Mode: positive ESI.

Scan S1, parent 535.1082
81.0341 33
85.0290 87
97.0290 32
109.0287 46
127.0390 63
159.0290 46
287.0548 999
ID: [M+H]+ of C24H22O14; probably UNII-Y21Y84KXUM, O=C(O)CC(=O)OCC1OC(Oc2c(-c3ccc(O)cc3)oc3cc(O)cc(O)c3c2=O)C(O)C(O)C1O or a near isomer.
Annotated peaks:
  85.0290 C4H5O2+
  109.0287 C6H5O2+
  127.0390 C6H7O3+
  159.0290 C6H7O5+
  287.0548 C15H11O6+
Chance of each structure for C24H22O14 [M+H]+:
  UNII-Y21Y84KXUM, O=C(O)CC(=O)OCC1OC(Oc2c(-c3ccc(O)cc3)oc3cc(O)cc(O)c3c2=O)C(O)C(O)C1O (76%)
  other (24%)

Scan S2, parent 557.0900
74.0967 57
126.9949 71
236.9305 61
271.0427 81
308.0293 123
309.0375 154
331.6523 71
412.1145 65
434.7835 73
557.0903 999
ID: Best ion formula, uncertain: C24H22NaO14+.

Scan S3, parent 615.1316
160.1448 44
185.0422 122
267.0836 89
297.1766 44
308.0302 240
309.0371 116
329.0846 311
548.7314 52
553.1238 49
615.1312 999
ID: Ion C27H28NaO15+, likely [M+Na]+ of C27H28O15; structure open. Class: Flavonoids.
Annotated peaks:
  185.0422 C6H10NaO5+
  267.0836 C11H16NaO6+
  308.0302 C15H9NaO6+•
  309.0371 C15H10NaO6+
  329.0846 C12H18NaO9+
  615.1312 precursor
Chance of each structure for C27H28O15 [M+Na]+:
  CC1OC(OCC2OC(Oc3c(-c4ccc(O)cc4)oc4cc(O)cc(O)c4c3=O)C(O)C(O)C2O)=C(O)C(O)C1O (14%)
  other (86%)

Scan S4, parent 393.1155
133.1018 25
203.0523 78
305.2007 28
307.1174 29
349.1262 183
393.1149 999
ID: Best ion formula, uncertain: C17H22NaO9+.
Annotated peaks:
  133.1018 C10H13+
  203.0523 C6H12NaO6+
  307.1174 C16H19O6+ (loss of CH3NaO3)
  349.1262 C16H22NaO7+ (loss of CO2)
  393.1149 precursor

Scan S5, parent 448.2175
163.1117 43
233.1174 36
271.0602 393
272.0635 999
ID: Ion formula C20H34NO10+; adduct and structure open. This ion alone may not settle the call.

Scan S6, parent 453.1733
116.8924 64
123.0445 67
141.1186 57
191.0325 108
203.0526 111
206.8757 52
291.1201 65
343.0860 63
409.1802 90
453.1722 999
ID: Best ion formula, uncertain: C20H30NaO10+.
Annotated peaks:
  123.0445 C7H7O2+
  191.0325 C8H8NaO4+
  203.0526 C6H12NaO6+
  291.1201 C14H20NaO5+
  453.1722 precursor

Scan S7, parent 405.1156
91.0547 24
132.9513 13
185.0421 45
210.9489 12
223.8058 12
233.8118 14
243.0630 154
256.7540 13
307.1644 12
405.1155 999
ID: Best ion formula, uncertain: C18H22NaO9+.
Annotated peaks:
  91.0547 C7H7+
  185.0421 C6H10NaO5+
  243.0630 C12H12NaO4+
  405.1155 precursor

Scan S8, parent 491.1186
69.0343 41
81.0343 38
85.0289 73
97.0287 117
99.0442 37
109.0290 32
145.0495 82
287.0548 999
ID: [M+H]+ of C23H22O12; probably kaempferol-O-acetylhexoside, CC(=O)OCC1OC(Oc2c(-c3ccc(O)cc3)oc3cc(O)cc(O)c3c2=O)C(O)C(O)C1O or a near isomer. Class: Flavonoids.
Annotated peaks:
  69.0343 C4H5O+
  85.0289 C4H5O2+
  97.0287 C5H5O2+
  145.0495 C6H9O4+
  287.0548 C15H11O6+
Chance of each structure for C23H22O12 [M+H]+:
  kaempferol-O-acetylhexoside, CC(=O)OCC1OC(Oc2c(-c3ccc(O)cc3)oc3cc(O)cc(O)c3c2=O)C(O)C(O)C1O (20%)
  other (80%)
